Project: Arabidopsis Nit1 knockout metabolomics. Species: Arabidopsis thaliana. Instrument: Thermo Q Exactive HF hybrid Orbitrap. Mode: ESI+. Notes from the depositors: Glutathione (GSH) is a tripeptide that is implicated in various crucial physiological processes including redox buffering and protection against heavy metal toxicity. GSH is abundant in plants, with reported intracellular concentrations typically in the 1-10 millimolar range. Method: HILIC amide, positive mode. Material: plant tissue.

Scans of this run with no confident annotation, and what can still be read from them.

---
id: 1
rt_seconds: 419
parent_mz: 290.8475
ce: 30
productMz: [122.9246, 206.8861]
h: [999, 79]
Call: Likely inorganic or metal-containing ion. A better scan would help confirm this.

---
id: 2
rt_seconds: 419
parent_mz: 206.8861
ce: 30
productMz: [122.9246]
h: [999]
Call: Likely inorganic or metal-containing ion. A better scan would help confirm this.

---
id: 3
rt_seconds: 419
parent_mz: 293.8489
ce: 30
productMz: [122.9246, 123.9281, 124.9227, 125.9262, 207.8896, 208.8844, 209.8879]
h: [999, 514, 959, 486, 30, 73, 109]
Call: Likely inorganic or metal-containing ion.

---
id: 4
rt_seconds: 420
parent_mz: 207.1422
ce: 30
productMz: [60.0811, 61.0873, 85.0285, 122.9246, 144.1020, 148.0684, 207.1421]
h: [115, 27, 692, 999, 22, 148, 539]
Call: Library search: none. Formula: undetermined. The spectrum may be mixed.

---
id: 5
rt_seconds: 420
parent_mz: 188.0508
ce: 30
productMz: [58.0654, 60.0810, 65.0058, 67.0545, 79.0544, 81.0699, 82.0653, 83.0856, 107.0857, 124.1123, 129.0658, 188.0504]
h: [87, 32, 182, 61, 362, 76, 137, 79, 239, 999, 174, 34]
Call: The ion is C6H15KNOS+. Another ion of the same compound would help confirm this.

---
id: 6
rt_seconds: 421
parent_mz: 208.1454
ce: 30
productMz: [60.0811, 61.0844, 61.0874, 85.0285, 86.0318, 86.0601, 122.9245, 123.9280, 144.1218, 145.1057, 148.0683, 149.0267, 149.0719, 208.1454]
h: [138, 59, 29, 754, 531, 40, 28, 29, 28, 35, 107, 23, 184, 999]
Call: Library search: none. Formula: undetermined. Neutral losses: C3H9N to 149.0719. Low-mass fragments fit 86.0601 C4H8NO+, 60.0811 C3H10N+.

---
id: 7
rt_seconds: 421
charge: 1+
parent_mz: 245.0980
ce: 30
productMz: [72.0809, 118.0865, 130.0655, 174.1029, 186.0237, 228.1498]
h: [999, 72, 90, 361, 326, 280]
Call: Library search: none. Formula: undetermined. Neutral losses: C3H9N to 186.0237. Low-mass fragments fit 174.1029 C10H12N3+.

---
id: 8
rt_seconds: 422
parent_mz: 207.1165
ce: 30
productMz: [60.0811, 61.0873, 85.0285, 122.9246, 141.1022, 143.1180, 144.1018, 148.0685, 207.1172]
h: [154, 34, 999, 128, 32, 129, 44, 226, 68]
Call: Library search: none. Candidate ion formulas, none certain: C8H19N2O2S+, score 0.81. If right, neutral C8H18N2O2S, [M+H]+. Assuming C8H19N2O2S+: fragments: 144.1018 C7H14NO2+, 143.1180 C7H15N2O+, 85.0285 C4H5O2+, 60.0811 C3H10N+. The spectrum may be mixed.

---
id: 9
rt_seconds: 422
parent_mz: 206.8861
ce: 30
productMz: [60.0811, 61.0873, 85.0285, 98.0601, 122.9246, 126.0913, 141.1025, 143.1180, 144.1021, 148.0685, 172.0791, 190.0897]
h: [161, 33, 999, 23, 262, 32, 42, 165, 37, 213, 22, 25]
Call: Likely inorganic or metal-containing ion. A better scan would help confirm this. The spectrum may be mixed.

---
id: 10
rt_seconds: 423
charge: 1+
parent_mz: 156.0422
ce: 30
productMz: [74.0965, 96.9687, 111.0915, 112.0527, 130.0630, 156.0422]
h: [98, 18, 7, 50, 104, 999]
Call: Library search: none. Formula: undetermined. Neutral losses: CO2 to 112.0527, C3H9N to 96.9687.

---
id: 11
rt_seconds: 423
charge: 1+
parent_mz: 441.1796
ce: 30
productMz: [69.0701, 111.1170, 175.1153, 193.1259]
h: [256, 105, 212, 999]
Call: The ion is C17H30NO12+. The selected precursor is its M+1 isotope peak.

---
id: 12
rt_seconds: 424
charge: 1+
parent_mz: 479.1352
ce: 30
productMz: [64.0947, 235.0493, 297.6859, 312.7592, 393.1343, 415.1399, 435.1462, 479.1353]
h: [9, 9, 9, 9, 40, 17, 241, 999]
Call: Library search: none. Candidate ion formulas, none certain: C27H19N4O5+, score 0.14. Neutral losses: CO2 to 435.1462, C3H2O3 to 393.1343.

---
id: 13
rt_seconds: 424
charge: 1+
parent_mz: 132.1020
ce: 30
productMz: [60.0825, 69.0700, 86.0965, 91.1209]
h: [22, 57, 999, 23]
label: [null, "C5H9+ (CH5NO2 lost)", "C5H12N+ (CH2O2 lost)", null]
Call: Likely formula C6H13NO2 ([M+H]+, ion C6H14NO2+). Likely class: Carboxylic acids and derivatives.
Chance of each structure for C6H13NO2 [M+H]+: Norleucine, CCCCC(N)C(=O)O 30%; Leucine, CC(C)CC(N)C(=O)O 10%; Isoleucine, CCC(C)C(N)C(=O)O 3%; other 57%

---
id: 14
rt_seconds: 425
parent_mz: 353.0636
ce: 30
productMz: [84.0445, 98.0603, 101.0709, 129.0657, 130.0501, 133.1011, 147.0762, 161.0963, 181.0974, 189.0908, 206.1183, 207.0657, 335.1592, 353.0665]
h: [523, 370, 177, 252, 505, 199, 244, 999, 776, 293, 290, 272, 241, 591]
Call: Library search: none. Formula: undetermined. Low-mass fragments fit 147.0762 C5H11N2O3+, 133.1011 C10H13+, 130.0501 C5H8NO3+, 129.0657 C5H9N2O2+, 101.0709 C4H9N2O+, 98.0603 C5H8NO+, 84.0445 C4H6NO+. Commonly read as 84.0445 (glutamate or glutamine fragment), though other structures fit. The spectrum may be mixed.

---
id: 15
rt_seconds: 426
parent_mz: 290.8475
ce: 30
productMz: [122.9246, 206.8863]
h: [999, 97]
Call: Likely inorganic or metal-containing ion. A better scan would help confirm this.

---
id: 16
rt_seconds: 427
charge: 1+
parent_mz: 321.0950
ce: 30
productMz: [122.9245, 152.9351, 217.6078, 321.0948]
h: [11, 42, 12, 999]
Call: The ion is C11H22KO8+. Another ion of the same compound would help confirm this.

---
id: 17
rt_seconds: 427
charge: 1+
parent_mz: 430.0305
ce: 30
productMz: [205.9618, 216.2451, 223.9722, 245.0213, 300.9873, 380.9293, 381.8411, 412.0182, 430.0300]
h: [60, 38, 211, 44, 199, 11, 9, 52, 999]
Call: Likely inorganic or metal-containing ion.

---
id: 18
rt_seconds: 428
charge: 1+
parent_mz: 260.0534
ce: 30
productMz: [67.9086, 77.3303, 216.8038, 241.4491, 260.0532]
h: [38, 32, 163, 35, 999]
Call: The ion is C11H11NNaO5+. Another ion of the same compound would help confirm this.

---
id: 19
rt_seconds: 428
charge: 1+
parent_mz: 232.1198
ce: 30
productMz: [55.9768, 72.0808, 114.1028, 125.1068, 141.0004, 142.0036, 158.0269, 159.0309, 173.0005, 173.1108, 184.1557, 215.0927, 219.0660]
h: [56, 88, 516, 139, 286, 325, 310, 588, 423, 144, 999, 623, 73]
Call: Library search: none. Formula: undetermined. Neutral losses: NH3 to 215.0927. Low-mass fragments fit 114.1028 C5H12N3+, 72.0808 C4H10N+.

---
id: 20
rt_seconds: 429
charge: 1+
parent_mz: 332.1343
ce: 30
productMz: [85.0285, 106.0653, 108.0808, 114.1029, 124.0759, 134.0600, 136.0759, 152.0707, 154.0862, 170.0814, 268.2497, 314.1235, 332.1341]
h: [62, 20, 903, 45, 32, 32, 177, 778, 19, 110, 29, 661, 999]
label: ["C4H5O2+", null, "C7H10N+", null, null, null, "C8H10NO+", "C8H10NO2+", null, "C8H12NO3+", null, "C14H20NO7+ (H2O lost)", "C14H22NO8+ (precursor)"]
Call: [M+H]+ of C14H21NO8; a weak lead is Pyridoxine + O-Hex, Cc1ncc(COC2OC(CO)C(O)C(O)C2O)c(CO)c1O or something close to it.
Chance of each structure for C14H21NO8 [M+H]+: Pyridoxine + O-Hex, Cc1ncc(COC2OC(CO)C(O)C(O)C2O)c(CO)c1O 24%; Cc1ncc(COCC2OC(O)C(O)C(O)C2O)c(CO)c1O 6%; Cc1ncc(COC2(CO)OC(CO)C(O)C2O)c(CO)c1O 4%; other 66%

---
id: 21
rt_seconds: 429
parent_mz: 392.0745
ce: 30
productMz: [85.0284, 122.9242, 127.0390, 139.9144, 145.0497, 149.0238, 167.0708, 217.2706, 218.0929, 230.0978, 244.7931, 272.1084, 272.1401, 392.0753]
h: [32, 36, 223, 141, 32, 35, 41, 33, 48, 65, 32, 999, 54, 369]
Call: Likely inorganic or metal-containing ion. A better scan would help confirm this. The spectrum may be mixed.

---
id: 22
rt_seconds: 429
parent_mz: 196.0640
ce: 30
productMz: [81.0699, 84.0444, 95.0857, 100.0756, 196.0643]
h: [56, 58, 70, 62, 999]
label: ["C6H9+", "C4H6NO+", null, "C5H10NO+ (CH4O3S lost)", "C6H14NO4S+ (precursor)"]
Call: Ion formula probably C6H14NO4S+. The spectrum may be mixed.

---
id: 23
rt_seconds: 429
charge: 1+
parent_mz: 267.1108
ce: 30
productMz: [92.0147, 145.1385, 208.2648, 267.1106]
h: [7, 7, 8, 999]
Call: The ion is C11H20KN2O3+. Another ion of the same compound would help confirm this.

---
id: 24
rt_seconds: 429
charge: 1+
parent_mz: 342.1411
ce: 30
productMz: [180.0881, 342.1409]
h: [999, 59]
label: ["C7H10N5O+", "C13H20N5O6+ (precursor)"]
Call: Ion formula probably C13H20N5O6+. A better scan would help confirm this.

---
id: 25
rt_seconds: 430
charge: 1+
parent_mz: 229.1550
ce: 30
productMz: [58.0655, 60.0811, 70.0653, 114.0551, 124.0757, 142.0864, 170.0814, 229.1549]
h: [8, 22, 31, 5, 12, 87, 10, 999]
label: ["C3H8N+", "C3H10N+ protonated trimethylamine", "C4H8N+ pyrrolinium (proline/pyrrolidine immonium)", "C5H8NO2+", "C7H10NO+", "C7H12NO2+ (C4H9NO lost)", "C8H12NO3+ (C3H9N lost)", "C11H21N2O3+ (precursor)"]
Call: Likely Tmap, CC(C(=O)N1CCCC1C(=O)[O-])[N+](C)(C)C (C11H21N2O3, [M]+).
Chance of each structure for C11H20N2O3 [M]+: Tmap, CC(C(=O)N1CCCC1C(=O)[O-])[N+](C)(C)C 71%; other 29%

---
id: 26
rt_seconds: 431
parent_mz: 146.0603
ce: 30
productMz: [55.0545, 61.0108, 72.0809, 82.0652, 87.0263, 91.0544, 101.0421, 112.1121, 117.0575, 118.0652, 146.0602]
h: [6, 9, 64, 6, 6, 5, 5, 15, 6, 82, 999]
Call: The ion is C9H8NO+. A better scan would help confirm this. The spectrum may be mixed.

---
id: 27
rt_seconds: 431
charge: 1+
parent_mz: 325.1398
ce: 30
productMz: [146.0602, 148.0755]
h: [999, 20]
label: ["C9H8NO+", null]
Call: Ion formula probably C15H21N2O6+.

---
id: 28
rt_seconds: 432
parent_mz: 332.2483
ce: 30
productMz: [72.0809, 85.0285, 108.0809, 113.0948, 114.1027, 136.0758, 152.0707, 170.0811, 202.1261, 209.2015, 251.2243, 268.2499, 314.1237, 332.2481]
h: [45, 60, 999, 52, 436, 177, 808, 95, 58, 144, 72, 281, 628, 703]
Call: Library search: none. Formula: undetermined. Low-mass fragments fit 114.1027 C5H12N3+, 108.0809 C7H10N+, 85.0285 C4H5O2+. The spectrum may be mixed.

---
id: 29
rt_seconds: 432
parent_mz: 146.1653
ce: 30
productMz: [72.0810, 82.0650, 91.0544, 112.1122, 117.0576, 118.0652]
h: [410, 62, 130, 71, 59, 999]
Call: The ion is C7H20N3+. A better scan would help confirm this. The spectrum may be mixed.
